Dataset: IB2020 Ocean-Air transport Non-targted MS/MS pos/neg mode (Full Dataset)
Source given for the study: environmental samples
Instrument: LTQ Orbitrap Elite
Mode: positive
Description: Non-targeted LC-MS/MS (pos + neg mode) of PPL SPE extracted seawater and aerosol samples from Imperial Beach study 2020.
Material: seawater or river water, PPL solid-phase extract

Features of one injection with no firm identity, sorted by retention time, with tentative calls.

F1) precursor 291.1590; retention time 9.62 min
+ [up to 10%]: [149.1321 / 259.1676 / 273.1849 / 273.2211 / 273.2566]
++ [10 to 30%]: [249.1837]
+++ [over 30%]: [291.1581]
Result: Tentative composition C17H23O4+. This scan alone may not settle the call.

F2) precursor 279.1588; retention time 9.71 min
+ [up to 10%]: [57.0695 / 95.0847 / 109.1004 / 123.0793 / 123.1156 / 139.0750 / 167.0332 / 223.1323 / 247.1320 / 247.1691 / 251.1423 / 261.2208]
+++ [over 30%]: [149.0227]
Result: Ion C16H23O4+, likely [M+H]+ of C16H22O4; structure open. Class: Benzene and substituted derivatives. (p = 0.99).
Peaks: 57.0695 = C4H9+ | 149.0227 = C8H5O3+ loss of C8H18O | 167.0332 = C8H7O4+ loss of C8H16
Chance of each structure for C16H22O4 [M+H]+: Dibutyl phthalate, CCCCOC(=O)c1ccccc1C(=O)OCCCC (0.30) | Diisobutyl phthalate, CC(C)COC(=O)c1ccccc1C(=O)OCC(C)C (0.17) | other (0.53)

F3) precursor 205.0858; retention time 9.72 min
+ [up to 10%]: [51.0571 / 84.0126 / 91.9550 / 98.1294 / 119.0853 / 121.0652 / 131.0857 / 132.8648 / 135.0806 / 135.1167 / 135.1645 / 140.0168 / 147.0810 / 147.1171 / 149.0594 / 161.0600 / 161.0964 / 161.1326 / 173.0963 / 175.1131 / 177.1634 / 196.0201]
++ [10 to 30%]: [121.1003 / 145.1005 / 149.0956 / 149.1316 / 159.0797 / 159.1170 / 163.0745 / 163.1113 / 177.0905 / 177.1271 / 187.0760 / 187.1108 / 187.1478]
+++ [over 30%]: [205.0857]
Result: The ion is C12H13O3+. This scan alone may not settle the call.

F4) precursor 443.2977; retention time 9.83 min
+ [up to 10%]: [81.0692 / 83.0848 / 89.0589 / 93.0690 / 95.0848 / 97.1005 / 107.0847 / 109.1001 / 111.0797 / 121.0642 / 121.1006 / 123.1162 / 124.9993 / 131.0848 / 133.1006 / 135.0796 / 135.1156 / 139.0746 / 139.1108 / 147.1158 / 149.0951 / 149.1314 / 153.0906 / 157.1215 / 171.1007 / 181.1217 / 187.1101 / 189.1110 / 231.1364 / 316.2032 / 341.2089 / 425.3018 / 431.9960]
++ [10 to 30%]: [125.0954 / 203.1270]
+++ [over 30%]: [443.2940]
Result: Tentative composition C22H44NaO7+. This scan alone may not settle the call. (p = 0.58).
Peaks: 81.0692 = C6H9+ | 83.0848 = C6H11+ | 89.0589 = C4H9O2+ | 93.0690 = C7H9+ | 95.0848 = C7H11+ | 97.1005 = C7H13+ | 107.0847 = C8H11+ | 109.1001 = C8H13+ | 111.0797 = C7H11O+ | 121.0642 = C8H9O+ | 121.1006 = C9H13+ | 123.1162 = C9H15+ | 125.0954 = C8H13O+ | 131.0848 = C10H11+ | 133.1006 = C10H13+ | 135.0796 = C9H11O+ | 135.1156 = C10H15+ | 139.0746 = C8H11O2+ | 139.1108 = C9H15O+ | 147.1158 = C11H15+ | 149.0951 = C10H13O+ | 149.1314 = C11H17+ | 153.0906 = C9H13O2+ | 157.1215 = C9H17O2+ | 171.1007 = C9H15O3+ | 181.1217 = C11H17O2+ | 187.1101 = C13H15O+ | 189.1110 = C9H17O4+ | 203.1270 = C10H19O4+ | 231.1364 = C15H19O2+ | 443.2940 = C22H44NaO7+ precursor
Chance of each structure for C22H44O7 [M+Na]+: 3,6,9,12,15-Pentaoxaheptacosanoicacid, CCCCCCCCCCCCOCCOCCOCCOCCOCC(=O)O (0.22) | other (0.78)

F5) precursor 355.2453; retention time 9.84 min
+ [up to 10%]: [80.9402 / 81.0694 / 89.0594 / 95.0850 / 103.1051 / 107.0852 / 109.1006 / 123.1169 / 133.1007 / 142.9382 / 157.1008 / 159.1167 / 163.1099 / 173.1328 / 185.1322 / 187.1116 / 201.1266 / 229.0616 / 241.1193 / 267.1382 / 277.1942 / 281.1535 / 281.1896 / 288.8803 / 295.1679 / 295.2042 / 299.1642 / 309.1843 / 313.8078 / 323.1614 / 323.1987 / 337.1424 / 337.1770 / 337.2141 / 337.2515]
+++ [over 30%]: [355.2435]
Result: Fragments with one fitting formula: 157.1008 C12H13+, 133.1007 C10H13+, 109.1006 C8H13+, 107.0852 C8H11+, 95.0850 C7H11+, 89.0594 C4H9O2+, 81.0694 C6H9+.

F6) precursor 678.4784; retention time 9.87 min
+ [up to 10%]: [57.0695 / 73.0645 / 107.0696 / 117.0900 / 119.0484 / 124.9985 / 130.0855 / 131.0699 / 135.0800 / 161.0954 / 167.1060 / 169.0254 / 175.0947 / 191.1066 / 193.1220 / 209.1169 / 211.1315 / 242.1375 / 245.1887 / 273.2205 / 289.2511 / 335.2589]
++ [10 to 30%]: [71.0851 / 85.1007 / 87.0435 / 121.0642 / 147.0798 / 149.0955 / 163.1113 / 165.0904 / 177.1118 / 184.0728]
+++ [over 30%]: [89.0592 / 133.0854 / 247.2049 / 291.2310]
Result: Tentatively CCCCCCCCCc1ccc(OCCOCCOCCOCCOCCOCCOCCOCCOCCOCCO)cc1 or a related isomer (C35H64O11, [M+NH4]+). (p = 0.52).
Peaks: 57.0695 = C4H9+ | 71.0851 = C5H11+ | 85.1007 = C6H13+ | 87.0435 = C4H7O2+ | 89.0592 = C4H9O2+ | 107.0696 = C4H11O3+ | 121.0642 = C8H9O+ | 131.0699 = C6H11O3+ | 133.0854 = C6H13O3+ | 135.0800 = C9H11O+ | 147.0798 = C10H11O+ | 149.0955 = C10H13O+ | 163.1113 = C11H15O+ | 165.0904 = C10H13O2+ | 177.1118 = C8H17O4+ | 184.0728 = C9H12O4+• | 191.1066 = C12H15O2+ | 193.1220 = C12H17O2+ | 209.1169 = C12H17O3+ | 247.2049 = C17H27O+ | 273.2205 = C19H29O+ | 291.2310 = C19H31O2+
Chance of each structure for C35H64O11 [M+NH4]+: CCCCCCCCCc1ccc(OCCOCCOCCOCCOCCOCCOCCOCCOCCOCCO)cc1 (0.18) | CCCCCCC(C)(C)c1ccc(OCCOCCOCCOCCOCCOCCOCCOCCOCCOCCO)cc1 (0.14) | CC(C)CC(C)CC(C)c1ccc(OCCOCCOCCOCCOCCOCCOCCOCCOCCOCCO)cc1 (0.06) | other (0.62)

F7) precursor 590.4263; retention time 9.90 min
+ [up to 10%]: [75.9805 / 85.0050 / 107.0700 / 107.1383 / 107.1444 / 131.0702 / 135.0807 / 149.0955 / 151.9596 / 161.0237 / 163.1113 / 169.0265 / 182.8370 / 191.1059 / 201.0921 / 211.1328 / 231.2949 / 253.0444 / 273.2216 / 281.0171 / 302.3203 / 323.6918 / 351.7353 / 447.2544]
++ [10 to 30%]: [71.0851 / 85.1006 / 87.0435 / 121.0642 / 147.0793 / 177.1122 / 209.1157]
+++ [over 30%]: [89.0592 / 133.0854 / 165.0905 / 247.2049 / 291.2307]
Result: Tentatively CCCCCCCCCc1ccc(OCCOCCOCCOCCOCCOCCOCCOCCO)cc1 or a related isomer (C31H56O9, [M+NH4]+). Class: Phenol ethers. (p = 0.52).
Peaks: 71.0851 = C5H11+ | 85.1006 = C6H13+ | 87.0435 = C4H7O2+ | 107.0700 = C4H11O3+ | 121.0642 = C8H9O+ | 131.0702 = C6H11O3+ | 135.0807 = C9H11O+ | 147.0793 = C10H11O+ | 149.0955 = C10H13O+ | 163.1113 = C11H15O+ | 165.0905 = C10H13O2+ | 191.1059 = C12H15O2+ | 209.1157 = C12H17O3+ | 247.2049 = C17H27O+ | 291.2307 = C19H31O2+
Chance of each structure for C31H56O9 [M+NH4]+: CCCCCCCCCc1ccc(OCCOCCOCCOCCOCCOCCOCCOCCO)cc1 (0.30) | CCCCCCC(C)(C)c1ccc(OCCOCCOCCOCCOCCOCCOCCOCCO)cc1 (0.20) | other (0.50)

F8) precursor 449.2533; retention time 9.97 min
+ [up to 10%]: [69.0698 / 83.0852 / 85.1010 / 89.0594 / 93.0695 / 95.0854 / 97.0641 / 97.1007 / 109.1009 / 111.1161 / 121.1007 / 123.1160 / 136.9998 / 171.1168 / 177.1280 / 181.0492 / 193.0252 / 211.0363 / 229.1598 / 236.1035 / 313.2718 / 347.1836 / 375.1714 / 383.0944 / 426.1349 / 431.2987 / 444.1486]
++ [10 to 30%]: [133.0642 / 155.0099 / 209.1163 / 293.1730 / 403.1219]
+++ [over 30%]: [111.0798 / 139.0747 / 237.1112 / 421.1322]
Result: Tentative composition C25H37O7+. (p = 0.51).
Peaks: 83.0852 = C6H11+ | 111.0798 = C7H11O+ | 133.0642 = C9H9O+ | 139.0747 = C8H11O2+ | 209.1163 = C12H17O3+ | 237.1112 = C13H17O4+ | 293.1730 = C17H25O4+ loss of C8H12O3 | 347.1836 = C20H27O5+ loss of C5H10O2

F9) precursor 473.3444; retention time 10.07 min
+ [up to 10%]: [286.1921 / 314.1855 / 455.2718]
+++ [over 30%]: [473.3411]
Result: The ion is C24H50NaO7+. This ion alone may not settle the call.

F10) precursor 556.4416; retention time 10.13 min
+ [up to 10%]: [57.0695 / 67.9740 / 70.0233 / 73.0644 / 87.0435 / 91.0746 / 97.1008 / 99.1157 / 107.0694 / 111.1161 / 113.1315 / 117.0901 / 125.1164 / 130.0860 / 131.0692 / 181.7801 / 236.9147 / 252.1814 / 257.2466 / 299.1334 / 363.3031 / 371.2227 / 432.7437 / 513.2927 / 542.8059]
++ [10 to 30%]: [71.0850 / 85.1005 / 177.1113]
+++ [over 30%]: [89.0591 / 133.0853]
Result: Tentatively Octaethylene glycol monododecyl ether, CCCCCCCCCCCCOCCOCCOCCOCCOCCOCCOCCOCCO or a related isomer (C28H58O9, [M+NH4]+). (p = 0.56).
Peaks: 57.0695 = C4H9+ | 71.0850 = C5H11+ | 73.0644 = C4H9O+ | 85.1005 = C6H13+ | 87.0435 = C4H7O2+ | 89.0591 = C4H9O2+ | 97.1008 = C7H13+ | 107.0694 = C4H11O3+ | 117.0901 = C6H13O2+ | 133.0853 = C6H13O3+ | 177.1113 = C8H17O4+
Chance of each structure for C28H58O9 [M+NH4]+: Octaethylene glycol monododecyl ether, CCCCCCCCCCCCOCCOCCOCCOCCOCCOCCOCCOCCO (0.56) | other (0.44)

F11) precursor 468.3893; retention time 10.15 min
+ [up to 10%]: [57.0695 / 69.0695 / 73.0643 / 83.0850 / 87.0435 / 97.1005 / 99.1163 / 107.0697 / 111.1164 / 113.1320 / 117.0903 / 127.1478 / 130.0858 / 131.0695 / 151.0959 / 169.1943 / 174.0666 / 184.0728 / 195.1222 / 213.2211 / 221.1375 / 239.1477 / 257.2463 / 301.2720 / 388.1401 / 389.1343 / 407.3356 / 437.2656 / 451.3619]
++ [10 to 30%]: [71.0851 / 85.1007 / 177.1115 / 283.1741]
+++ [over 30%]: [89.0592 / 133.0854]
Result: Tentatively Hexaethylene glycol monododecyl ether, CCCCCCCCCCCCOCCOCCOCCOCCOCCOCCO or a related isomer (C24H50O7, [M+NH4]+). Class: Organooxygen compounds. (p = 0.57).
Peaks: 57.0695 = C4H9+ | 71.0851 = C5H11+ | 73.0643 = C4H9O+ | 85.1007 = C6H13+ | 99.1163 = C7H15+ | 107.0697 = C4H11O3+ | 111.1164 = C8H15+ | 117.0903 = C6H13O2+ | 195.1222 = C8H19O5+ | 239.1477 = C10H23O6+ | 257.2463 = C16H33O2+ | 283.1741 = C12H27O7+ loss of C12H27N
Chance of each structure for C24H50O7 [M+NH4]+: Hexaethylene glycol monododecyl ether, CCCCCCCCCCCCOCCOCCOCCOCCOCCOCCO (0.57) | other (0.43)

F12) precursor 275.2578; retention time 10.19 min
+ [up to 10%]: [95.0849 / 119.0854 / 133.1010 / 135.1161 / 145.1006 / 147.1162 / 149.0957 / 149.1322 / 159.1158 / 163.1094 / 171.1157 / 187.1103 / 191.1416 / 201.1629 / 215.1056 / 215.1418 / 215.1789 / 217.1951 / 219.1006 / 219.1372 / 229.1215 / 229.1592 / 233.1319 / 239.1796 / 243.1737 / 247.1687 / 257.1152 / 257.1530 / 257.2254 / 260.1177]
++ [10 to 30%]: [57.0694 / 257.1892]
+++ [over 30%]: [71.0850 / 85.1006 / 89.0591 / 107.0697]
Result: Tentatively 2-(2-dodecoxyethoxy)ethanol, CCCCCCCCCCCCOCCOCCO or a related isomer (C16H34O3, [M+H]+). Class: Organooxygen compounds. (p = 0.67).
Peaks: 57.0694 = C4H9+ | 71.0850 = C5H11+ | 85.1006 = C6H13+ loss of C10H22O3 | 95.0849 = C7H11+ loss of C9H24O3 | 107.0697 = C4H11O3+ loss of C12H24 | 135.1161 = C10H15+ loss of C6H20O3 | 149.1322 = C11H17+ loss of C5H18O3
Chance of each structure for C16H34O3 [M+H]+: 2-(2-dodecoxyethoxy)ethanol, CCCCCCCCCCCCOCCOCCO (0.67) | other (0.33)

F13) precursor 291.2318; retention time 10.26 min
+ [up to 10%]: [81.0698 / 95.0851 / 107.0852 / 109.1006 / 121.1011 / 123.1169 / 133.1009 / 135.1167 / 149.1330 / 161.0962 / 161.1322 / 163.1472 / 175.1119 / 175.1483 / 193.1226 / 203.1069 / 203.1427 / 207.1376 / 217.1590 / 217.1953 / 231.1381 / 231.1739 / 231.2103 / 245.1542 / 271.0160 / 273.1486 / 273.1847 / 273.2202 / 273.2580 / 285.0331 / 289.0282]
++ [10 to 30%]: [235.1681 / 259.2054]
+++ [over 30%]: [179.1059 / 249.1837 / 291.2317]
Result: Ion C19H31O2+, likely [M+H]+ of C19H30O2; structure open. (p = 0.74).
Peaks: 81.0698 = C6H9+ | 95.0851 = C7H11+ loss of C12H20O2 | 107.0852 = C8H11+ loss of C11H20O2 | 109.1006 = C8H13+ loss of C11H18O2 | 121.1011 = C9H13+ loss of C10H18O2 | 123.1169 = C9H15+ loss of C10H16O2 | 133.1009 = C10H13+ loss of C9H18O2 | 135.1167 = C10H15+ loss of C9H16O2 | 161.0962 = C11H13O+ loss of C8H18O | 161.1322 = C12H17+ loss of C7H14O2 | 175.1119 = C12H15O+ loss of C7H16O | 175.1483 = C13H19+ loss of C6H12O2 | 179.1059 = C11H15O2+ loss of C8H16 | 203.1427 = C14H19O+ loss of C5H12O | 207.1376 = C13H19O2+ loss of C6H12 | 231.2103 = C17H27+ loss of C2H4O2 | 235.1681 = C15H23O2+ loss of C4H8 | 249.1837 = C16H25O2+ loss of C3H6 | 259.2054 = C18H27O+ loss of CH4O | 273.2202 = C19H29O+ loss of H2O | 291.2317 = C19H31O2+ precursor

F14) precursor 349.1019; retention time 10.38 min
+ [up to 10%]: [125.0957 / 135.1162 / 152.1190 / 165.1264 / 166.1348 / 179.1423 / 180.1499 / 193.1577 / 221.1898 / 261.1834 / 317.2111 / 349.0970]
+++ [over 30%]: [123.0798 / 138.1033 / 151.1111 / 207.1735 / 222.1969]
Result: Fragments with one fitting formula: 151.1111 C10H15O+, 123.0798 C8H11O+.

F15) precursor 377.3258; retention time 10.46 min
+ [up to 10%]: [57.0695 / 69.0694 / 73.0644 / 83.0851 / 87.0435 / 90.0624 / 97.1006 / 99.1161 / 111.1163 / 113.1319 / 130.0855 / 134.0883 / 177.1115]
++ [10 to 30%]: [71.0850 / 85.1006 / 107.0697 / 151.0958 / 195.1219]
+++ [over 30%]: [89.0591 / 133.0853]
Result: Tentatively 2-[2-[2-(2-tridecoxyethoxy)ethoxy]ethoxy]ethanol, CCCCCCCCCCCCCOCCOCCOCCOCCO or a related isomer (C21H44O5, [M+H]+). (p = 0.58).
Peaks: 57.0695 = C4H9+ | 71.0850 = C5H11+ | 85.1006 = C6H13+ | 107.0697 = C4H11O3+ | 151.0958 = C6H15O4+ | 195.1219 = C8H19O5+ loss of C13H26
Chance of each structure for C21H44O5 [M+H]+: 2-[2-[2-(2-tridecoxyethoxy)ethoxy]ethoxy]ethanol, CCCCCCCCCCCCCOCCOCCOCCOCCO (0.58) | other (0.42)
